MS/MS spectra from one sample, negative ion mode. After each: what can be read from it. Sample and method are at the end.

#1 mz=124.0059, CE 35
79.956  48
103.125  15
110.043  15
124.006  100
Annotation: Likely inorganic or metal-containing ion. A better scan would help confirm this. Confidence 0.78. It comes off at 24.4 min.

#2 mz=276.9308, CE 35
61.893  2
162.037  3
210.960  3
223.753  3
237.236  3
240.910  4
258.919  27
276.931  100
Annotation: Likely inorganic or metal-containing ion. Confidence 0.65. It comes off at 24.3 min.

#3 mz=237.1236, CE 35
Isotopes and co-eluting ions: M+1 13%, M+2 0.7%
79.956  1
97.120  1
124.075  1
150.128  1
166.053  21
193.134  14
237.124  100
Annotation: Best ion formula, uncertain: C12H17N2O3-. It comes off at 24.7 min.

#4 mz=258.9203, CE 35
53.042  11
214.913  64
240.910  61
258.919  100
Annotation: Likely inorganic or metal-containing ion. A better scan would help confirm this. Confidence 0.78. It comes off at 24.3 min.

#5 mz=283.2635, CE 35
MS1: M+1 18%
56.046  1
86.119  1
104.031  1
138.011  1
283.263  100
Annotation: Composition C18H35O2-; not identified further. It comes off at 24.1 min.

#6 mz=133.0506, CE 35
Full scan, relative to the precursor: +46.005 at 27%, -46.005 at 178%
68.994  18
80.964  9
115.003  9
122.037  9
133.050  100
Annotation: Best ion formula, uncertain: C5H9O4-. It comes off at 24.6 min.

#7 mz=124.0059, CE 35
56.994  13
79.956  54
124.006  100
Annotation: Likely inorganic or metal-containing ion. A better scan would help confirm this. Confidence 0.78. It comes off at 24.0 min.

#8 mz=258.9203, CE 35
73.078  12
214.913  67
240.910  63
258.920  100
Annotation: Likely inorganic or metal-containing ion. A better scan would help confirm this. Confidence 0.78. It comes off at 24.7 min.

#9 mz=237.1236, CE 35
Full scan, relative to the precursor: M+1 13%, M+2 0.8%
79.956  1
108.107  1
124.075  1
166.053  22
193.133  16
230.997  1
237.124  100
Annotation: Best ion formula, uncertain: C12H17N2O3-. It comes off at 24.2 min.

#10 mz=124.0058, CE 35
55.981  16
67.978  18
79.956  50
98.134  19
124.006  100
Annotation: Likely inorganic or metal-containing ion. Confidence 0.65. The spectrum may be mixed. It comes off at 24.8 min.

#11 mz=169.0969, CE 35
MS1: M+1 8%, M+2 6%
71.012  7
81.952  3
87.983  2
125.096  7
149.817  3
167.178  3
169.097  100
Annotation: Best ion formula, uncertain: C8H13N2O2-. This spectrum alone may not be enough to confirm it. It comes off at 24.1 min.

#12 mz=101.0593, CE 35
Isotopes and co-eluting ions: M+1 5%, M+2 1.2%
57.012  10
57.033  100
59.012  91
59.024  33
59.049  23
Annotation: Precursor loses C2H2O to 59.049, C3H6 to 59.012. It comes off at 24.6 min.

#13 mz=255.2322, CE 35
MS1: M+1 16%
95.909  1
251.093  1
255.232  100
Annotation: Best ion formula, uncertain: C16H31O2-. A better scan would help confirm this. It comes off at 24.3 min.

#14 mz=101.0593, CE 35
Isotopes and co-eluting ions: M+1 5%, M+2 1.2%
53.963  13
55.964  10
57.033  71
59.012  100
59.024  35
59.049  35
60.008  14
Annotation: Precursor loses C2H2O to 59.049, C3H6 to 59.012. It comes off at 24.2 min.

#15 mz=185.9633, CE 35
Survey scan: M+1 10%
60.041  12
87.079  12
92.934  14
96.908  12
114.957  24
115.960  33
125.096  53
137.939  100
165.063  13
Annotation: Likely inorganic or metal-containing ion. Confidence 0.80. It comes off at 24.4 min.

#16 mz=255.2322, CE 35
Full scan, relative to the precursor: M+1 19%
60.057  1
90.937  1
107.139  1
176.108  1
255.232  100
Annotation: Best ion formula, uncertain: C16H31O2-. It comes off at 24.7 min.

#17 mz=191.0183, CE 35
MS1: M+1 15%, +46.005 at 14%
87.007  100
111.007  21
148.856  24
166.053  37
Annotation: Composition C6H7O7-; not identified further. A better scan would help confirm this. Much of the strong signal is not assigned to this ion. It comes off at 24.4 min.

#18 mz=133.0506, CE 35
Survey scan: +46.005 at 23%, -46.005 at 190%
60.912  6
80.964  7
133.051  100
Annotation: Composition C5H9O4-; not identified further. A better scan would help confirm this. It comes off at 24.2 min.

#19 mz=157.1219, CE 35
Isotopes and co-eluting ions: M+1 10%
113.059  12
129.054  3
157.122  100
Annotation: Best ion formula, uncertain: C9H17O2-. It comes off at 24.4 min.

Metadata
Organism or sample type: Mus musculus
Mass spectrometer: Thermo Q Exactive Orbitrap
Treatment: 13C-glucose infusion of dam for 3 hours
Health: normal pregnancy (euglycemic)
Time: embryonic day 15
Genotype: wild type dam
Material: fetal brain
Sample: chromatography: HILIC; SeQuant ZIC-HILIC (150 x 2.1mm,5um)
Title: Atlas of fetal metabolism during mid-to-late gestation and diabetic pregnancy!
